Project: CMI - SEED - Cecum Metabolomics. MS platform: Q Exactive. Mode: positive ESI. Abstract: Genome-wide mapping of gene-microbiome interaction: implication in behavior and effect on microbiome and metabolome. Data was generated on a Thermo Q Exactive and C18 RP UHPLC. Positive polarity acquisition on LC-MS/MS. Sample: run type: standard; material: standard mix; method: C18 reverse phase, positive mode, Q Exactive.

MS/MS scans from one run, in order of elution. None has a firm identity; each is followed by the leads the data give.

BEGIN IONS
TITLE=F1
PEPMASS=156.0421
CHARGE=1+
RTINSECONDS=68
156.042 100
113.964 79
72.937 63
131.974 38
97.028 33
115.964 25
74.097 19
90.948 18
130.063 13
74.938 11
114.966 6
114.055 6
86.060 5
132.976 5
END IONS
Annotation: No confident formula. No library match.

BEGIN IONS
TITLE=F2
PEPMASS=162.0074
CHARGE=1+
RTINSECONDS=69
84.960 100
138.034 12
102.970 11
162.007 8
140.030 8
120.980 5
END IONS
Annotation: Reads as inorganic or metal-containing ion. Estimated probability 0.80.

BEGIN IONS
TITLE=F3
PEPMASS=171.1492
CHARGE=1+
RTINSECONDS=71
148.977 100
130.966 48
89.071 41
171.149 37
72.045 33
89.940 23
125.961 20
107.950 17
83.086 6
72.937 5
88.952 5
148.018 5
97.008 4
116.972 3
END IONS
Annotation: Ion formula probably C9H19N2O+. Much of the strong signal is not assigned to this ion.
